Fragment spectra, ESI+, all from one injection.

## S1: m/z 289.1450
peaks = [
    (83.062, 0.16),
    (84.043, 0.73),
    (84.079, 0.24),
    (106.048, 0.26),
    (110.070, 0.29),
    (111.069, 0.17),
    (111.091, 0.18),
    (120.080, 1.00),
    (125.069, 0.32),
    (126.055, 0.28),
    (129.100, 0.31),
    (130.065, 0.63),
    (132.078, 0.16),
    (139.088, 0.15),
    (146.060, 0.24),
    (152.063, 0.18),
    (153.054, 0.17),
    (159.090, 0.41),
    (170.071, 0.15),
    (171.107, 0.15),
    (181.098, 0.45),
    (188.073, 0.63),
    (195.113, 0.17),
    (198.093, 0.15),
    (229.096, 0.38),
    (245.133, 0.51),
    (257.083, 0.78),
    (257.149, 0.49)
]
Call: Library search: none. No confident formula. Low-mass fragments fit 130.065 C9H8N+, 84.079 C5H10N+, 83.062 C4H7N2+. Possible markers: 130.065 (indole methylene), 84.079 (lysine or pipecolate immonium). Elutes at 2.0 min.

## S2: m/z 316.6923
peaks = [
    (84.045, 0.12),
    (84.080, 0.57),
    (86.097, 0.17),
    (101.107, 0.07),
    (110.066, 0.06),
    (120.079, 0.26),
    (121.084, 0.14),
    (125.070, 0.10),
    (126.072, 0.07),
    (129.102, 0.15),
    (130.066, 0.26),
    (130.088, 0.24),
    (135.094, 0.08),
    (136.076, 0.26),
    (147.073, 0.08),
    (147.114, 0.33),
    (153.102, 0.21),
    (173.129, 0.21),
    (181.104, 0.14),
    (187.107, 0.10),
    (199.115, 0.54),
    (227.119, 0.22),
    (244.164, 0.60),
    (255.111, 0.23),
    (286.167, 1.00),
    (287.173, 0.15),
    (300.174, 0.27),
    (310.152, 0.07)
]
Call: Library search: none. No confident formula. Low-mass fragments fit 101.107 C5H13N2+, 86.097 C5H12N+, 84.080 C5H10N+, 84.045 C4H6NO+. Possible markers: 86.097 (leucine or isoleucine immonium), 84.080 (lysine or pipecolate immonium). Elutes at 1.9 min.

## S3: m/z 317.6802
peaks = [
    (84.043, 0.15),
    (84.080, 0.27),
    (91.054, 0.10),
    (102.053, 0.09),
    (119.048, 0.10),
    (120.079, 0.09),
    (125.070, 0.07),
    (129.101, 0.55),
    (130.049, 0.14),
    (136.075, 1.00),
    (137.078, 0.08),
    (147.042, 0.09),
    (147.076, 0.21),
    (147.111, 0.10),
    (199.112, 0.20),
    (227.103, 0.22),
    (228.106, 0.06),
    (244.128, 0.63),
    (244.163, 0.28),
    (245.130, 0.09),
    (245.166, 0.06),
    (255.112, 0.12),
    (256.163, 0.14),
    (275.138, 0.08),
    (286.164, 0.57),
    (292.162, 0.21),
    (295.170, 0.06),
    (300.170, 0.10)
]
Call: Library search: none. No confident formula. Low-mass fragments fit 91.054 C7H7+, 84.080 C5H10N+. Possible markers: 84.080 (lysine or pipecolate immonium). Elutes at 1.7 min.

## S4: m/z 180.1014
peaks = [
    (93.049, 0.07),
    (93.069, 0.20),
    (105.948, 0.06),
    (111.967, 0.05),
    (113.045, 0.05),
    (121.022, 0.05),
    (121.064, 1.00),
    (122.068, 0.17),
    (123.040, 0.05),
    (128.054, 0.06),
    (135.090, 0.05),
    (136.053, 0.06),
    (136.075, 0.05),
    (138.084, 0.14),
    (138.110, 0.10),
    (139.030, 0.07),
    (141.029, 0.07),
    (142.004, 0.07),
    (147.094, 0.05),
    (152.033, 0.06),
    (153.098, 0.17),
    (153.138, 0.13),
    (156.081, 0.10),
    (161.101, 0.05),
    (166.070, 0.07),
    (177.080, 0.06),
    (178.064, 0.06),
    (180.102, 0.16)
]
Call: Ion formula probably C10H14NO2+. Elutes at 1.8 min.
Peaks: 180.102 = C10H14NO2+ precursor | 136.075 = C8H10NO+ (C2H4O lost) | 121.064 = C8H9O+ (C2H5NO lost) | 93.069 = C7H9+ (C3H5NO2 lost)

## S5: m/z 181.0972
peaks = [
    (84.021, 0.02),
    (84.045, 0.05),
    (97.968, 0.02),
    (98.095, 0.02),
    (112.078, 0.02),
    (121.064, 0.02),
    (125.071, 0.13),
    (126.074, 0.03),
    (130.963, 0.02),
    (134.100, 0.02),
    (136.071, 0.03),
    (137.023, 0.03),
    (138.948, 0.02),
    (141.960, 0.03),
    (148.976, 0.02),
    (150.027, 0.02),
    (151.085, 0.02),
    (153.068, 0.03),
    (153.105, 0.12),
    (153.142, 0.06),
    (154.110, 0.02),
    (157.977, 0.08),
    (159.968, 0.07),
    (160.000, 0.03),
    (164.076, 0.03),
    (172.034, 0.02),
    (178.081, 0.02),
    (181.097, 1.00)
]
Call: Ion formula probably C9H13N2O2+. Elutes at 1.9 min.

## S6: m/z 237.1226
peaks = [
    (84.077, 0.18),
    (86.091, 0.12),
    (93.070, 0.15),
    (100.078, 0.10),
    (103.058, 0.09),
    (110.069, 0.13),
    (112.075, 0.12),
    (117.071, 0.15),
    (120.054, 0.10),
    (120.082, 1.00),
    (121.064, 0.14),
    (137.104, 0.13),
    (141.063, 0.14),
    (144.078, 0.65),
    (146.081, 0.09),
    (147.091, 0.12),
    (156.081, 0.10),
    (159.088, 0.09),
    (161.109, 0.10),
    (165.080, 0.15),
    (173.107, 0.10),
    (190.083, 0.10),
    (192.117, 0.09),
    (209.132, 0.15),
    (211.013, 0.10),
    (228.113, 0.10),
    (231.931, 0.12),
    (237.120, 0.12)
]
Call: Ion formula probably C12H17N2O3+. A better scan would help confirm this. Elutes at 1.7 min.
Peaks: 237.120 = C12H17N2O3+ precursor | 173.107 = C11H13N2+ (CH2O2 + H2O lost) | 156.081 = C11H10N+ (CH7NO3 lost) | 147.091 = C9H11N2+ (C3H6O3 lost) | 121.064 = C8H9O+ | 120.082 = C8H10N+ | 117.071 = C9H9+ | 112.075 = C6H10NO+ | 93.070 = C7H9+

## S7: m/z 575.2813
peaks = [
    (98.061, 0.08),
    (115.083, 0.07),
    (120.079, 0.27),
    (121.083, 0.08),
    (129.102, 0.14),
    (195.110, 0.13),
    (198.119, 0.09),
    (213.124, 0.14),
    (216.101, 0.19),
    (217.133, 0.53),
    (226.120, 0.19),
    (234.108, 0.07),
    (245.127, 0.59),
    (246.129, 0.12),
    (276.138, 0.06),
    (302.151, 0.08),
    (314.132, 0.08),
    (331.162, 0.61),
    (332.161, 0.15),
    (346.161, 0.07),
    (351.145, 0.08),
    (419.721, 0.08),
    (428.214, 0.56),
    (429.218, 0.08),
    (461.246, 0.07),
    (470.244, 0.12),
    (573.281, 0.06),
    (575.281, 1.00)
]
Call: [M+H]+ of C27H38N6O8; probably NC(=O)CCC(NC(=O)C1CCCN1C(=O)C1CCCN1C(=O)C(N)Cc1ccccc1)C(=O)NC(CO)C(=O)O or a near isomer. Class: Polypeptides. Elutes at 2.0 min.
Peaks: 575.281 = C27H39N6O8+ precursor | 470.244 = C22H36N3O8+ | 276.138 = C19H18NO+ | 245.127 = C14H17N2O2+ | 234.108 = C8H16N3O5+ | 217.133 = C13H17N2O+ | 216.101 = C13H14NO2+ | 213.124 = C10H17N2O3+ | 129.102 = C6H13N2O+ | 120.079 = C8H10N+ | 98.061 = C5H8NO+
Possible structures for C27H38N6O8 [M+H]+ (probability): NC(=O)CCC(NC(=O)C1CCCN1C(=O)C1CCCN1C(=O)C(N)Cc1ccccc1)C(=O)NC(CO)C(=O)O 73% | none of these 27%

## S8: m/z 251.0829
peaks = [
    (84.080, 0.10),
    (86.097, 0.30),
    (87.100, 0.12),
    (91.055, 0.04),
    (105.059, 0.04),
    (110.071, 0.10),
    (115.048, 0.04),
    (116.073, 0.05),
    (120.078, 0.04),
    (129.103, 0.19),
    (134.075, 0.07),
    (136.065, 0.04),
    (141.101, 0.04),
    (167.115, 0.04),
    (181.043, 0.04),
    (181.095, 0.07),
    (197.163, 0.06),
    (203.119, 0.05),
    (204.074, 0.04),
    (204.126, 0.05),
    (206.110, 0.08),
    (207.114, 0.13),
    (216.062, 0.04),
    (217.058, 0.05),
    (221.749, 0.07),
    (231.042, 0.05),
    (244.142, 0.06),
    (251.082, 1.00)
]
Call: The ion is C10H16N2NaO2S+. Another ion of the same compound would help confirm this. Elutes at 1.9 min.

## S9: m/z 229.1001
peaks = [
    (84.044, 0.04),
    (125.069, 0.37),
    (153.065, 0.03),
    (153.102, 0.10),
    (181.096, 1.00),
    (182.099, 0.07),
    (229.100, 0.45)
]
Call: Tentatively cyclo(methionylpropyl), CSCCC1NC(=O)C2CCCN2C1=O or a related isomer (C10H16N2O2S, [M+H]+). Elutes at 1.8 min.
Peaks: 229.100 = C10H17N2O2S+ precursor | 181.096 = C9H13N2O2+ (CH4S lost) | 153.102 = C8H13N2O+ (C2H4OS lost) | 125.069 = C6H9N2O+ | 84.044 = C4H6NO+
Possible structures for C10H16N2O2S [M+H]+ (probability): cyclo(methionylpropyl), CSCCC1NC(=O)C2CCCN2C1=O 60% | none of these 40%

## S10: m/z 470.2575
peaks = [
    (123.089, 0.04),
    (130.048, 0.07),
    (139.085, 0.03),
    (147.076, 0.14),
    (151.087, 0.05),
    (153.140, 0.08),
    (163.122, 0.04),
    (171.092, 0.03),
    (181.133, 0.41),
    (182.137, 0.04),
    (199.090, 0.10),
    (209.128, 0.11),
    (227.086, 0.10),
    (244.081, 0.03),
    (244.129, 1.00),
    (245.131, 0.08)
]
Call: Ion formula probably C21H36N5O7+. Another ion of the same compound would help confirm this. Elutes at 2.0 min.
Peaks: 244.129 = C10H18N3O4+ | 209.128 = C11H17N2O2+ | 181.133 = C10H17N2O+ | 153.140 = C9H17N2+ | 151.087 = C8H11N2O+ | 147.076 = C5H11N2O3+

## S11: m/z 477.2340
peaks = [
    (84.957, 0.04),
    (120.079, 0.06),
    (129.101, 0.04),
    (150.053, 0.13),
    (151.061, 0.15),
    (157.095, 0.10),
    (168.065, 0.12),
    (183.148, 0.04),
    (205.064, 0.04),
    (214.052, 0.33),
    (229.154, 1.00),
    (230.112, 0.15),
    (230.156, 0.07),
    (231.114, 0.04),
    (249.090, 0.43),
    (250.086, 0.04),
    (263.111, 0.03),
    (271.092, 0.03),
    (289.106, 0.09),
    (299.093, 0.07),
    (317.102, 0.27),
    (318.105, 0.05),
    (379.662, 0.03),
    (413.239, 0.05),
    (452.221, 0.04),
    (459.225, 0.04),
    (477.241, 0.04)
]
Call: Likely formula C20H36N4O7S ([M+H]+, ion C20H37N4O7S+). Elutes at 1.7 min.
Peaks: 477.241 = C20H37N4O7S+ precursor | 317.102 = C14H21O6S+ | 289.106 = C8H21N2O7S+ | 230.112 = C9H16N3O4+ | 229.154 = C11H21N2O3+ | 214.052 = C9H12NO3S+ | 168.065 = C8H10NO3+ | 157.095 = C7H13N2O2+ | 120.079 = C8H10N+

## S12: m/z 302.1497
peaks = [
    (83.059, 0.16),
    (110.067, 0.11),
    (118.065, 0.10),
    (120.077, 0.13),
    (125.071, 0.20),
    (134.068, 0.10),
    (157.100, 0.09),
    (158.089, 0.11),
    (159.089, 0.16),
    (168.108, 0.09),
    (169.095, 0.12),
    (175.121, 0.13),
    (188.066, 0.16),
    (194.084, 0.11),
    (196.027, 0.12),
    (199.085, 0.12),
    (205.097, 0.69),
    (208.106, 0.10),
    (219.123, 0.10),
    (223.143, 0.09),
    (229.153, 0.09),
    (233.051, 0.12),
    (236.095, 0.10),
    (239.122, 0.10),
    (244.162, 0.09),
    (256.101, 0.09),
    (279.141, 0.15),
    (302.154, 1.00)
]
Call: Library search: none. Tentative formulas, best first: C16H20N3O3+, score 0.59. The first would be C16H19N3O3 as [M+H]+. If C16H20N3O3+: main product ions: 208.106 C10H14N3O2+, 205.097 C11H13N2O2+, 199.085 C12H11N2O+, 175.121 C11H15N2+, 157.100 C12H13+, 125.071 C6H9N2O+, 120.077 C3H10N3O2+, 118.065 C8H8N+, 83.059 C4H7N2+. Elutes at 1.9 min.

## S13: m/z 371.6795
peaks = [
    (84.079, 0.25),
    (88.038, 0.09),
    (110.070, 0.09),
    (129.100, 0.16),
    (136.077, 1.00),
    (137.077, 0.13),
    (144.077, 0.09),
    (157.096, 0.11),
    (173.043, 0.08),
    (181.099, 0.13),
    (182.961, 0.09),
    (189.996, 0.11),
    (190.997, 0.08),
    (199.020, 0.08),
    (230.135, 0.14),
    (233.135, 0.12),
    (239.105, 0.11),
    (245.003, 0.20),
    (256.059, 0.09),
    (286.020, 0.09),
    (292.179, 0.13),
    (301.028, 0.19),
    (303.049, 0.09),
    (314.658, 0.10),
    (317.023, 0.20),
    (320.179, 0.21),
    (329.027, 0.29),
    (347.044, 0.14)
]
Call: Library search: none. No confident formula. Low-mass fragments fit 88.038 C3H6NO2+, 84.079 C5H10N+. Possible markers: 84.079 (lysine or pipecolate immonium). Elutes at 1.9 min.

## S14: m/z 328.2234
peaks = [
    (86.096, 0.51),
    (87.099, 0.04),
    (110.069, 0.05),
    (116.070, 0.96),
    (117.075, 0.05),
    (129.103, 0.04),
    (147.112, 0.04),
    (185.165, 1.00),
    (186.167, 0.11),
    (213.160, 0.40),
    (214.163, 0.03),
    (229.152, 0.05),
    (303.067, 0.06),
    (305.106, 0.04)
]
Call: Tentatively Leu-Val-Pro, CC(C)CC(N)C(=O)NC(C(=O)N1CCCC1C(=O)O)C(C)C or a related isomer (C16H29N3O4, [M+H]+). Class: Carboxylic acids and derivatives. Elutes at 2.0 min.
Peaks: 229.152 = C11H21N2O3+ (C5H9NO lost) | 213.160 = C11H21N2O2+ | 185.165 = C10H21N2O+ | 116.070 = C5H10NO2+ | 86.096 = C5H12N+
Possible structures for C16H29N3O4 [M+H]+ (probability): Ile-Val-Pro, CCC(C)C(N)C(=O)NC(C(=O)N1CCCC1C(=O)O)C(C)C 10% | Val-Ile-Pro, CCC(C)C(NC(=O)C(N)C(C)C)C(=O)N1CCCC1C(=O)O 8% | Leu-Val-Pro, CC(C)CC(N)C(=O)NC(C(=O)N1CCCC1C(=O)O)C(C)C 6% | Val-Leu-Pro, CC(C)CC(NC(=O)C(N)C(C)C)C(=O)N1CCCC1C(=O)O 4% | none of these 72%

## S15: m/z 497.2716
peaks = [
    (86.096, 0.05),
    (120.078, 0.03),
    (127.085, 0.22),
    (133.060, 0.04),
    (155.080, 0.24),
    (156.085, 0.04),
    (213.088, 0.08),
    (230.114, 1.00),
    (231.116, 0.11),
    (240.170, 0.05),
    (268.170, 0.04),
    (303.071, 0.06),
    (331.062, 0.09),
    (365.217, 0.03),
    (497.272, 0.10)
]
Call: Tentatively CCC(C)C(NC(=O)C1CCCN1C(=O)CN)C(=O)N1CCCC1C(=O)NC(CC(N)=O)C(=O)O or a related isomer (C22H36N6O7, [M+H]+). Class: Polypeptides. Elutes at 2.0 min.
Peaks: 240.170 = C12H22N3O2+ | 230.114 = C9H16N3O4+ | 127.085 = C6H11N2O+ | 86.096 = C5H12N+
Possible structures for C22H36N6O7 [M+H]+ (probability): CCC(C)C(NC(=O)C1CCCN1C(=O)CN)C(=O)N1CCCC1C(=O)NC(CC(N)=O)C(=O)O 30% | CC(C)CC(NC(=O)C1CCCN1C(=O)CN)C(=O)N1CCCC1C(=O)NC(CC(N)=O)C(=O)O (in silico) 10% | none of these 60%

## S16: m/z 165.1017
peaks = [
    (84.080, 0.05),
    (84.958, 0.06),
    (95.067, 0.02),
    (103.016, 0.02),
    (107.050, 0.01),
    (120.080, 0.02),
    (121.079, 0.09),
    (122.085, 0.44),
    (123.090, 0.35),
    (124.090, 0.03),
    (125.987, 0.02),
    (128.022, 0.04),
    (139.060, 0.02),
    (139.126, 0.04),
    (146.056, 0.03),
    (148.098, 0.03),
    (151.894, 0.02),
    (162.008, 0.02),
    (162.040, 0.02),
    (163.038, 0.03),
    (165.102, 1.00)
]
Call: Likely formula C9H12N2O ([M+H]+, ion C9H13N2O+). Class: Diazines. A better scan would help confirm this. Elutes at 2.0 min.
Peaks: 165.102 = C9H13N2O+ precursor | 123.090 = C7H11N2+ (C2H2O lost) | 120.080 = C8H10N+ (CH3NO lost) | 84.080 = C5H10N+ (C4H3NO lost)

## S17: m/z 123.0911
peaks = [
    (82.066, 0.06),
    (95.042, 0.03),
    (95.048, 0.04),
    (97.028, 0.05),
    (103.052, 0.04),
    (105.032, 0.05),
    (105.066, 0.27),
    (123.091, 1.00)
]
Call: Ion formula probably C7H11N2+. A better scan would help confirm this. Elutes at 1.8 min.

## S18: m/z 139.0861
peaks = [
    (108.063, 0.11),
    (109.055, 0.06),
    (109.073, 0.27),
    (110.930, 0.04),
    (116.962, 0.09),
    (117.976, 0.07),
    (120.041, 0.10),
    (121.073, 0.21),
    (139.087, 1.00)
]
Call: The ion is C7H11N2O+. A better scan would help confirm this. Elutes at 1.8 min.

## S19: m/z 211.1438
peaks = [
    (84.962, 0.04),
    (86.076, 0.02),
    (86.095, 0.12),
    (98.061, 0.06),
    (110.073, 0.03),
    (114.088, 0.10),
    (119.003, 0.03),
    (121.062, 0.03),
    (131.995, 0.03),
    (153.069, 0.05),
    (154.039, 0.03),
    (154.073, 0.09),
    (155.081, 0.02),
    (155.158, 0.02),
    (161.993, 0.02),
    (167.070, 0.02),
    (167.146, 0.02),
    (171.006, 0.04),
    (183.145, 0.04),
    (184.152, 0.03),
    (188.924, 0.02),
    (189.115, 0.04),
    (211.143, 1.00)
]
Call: Tentatively Cyclo(proline-leucine), CC(C)CC1NC(=O)C2CCCN2C1=O or a related isomer (C11H18N2O2, [M+H]+). Elutes at 1.8 min.

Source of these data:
Organism or sample type: Escherichia coli
Mass spectrometer: maXis 4G
Medium: tryptic soy broth
Extract: solid-phase extraction, methanol eluate
Material: culture supernatant
Data set: AMG Bloom Attack
Tags: bacteria, cultures, bloom
Accession: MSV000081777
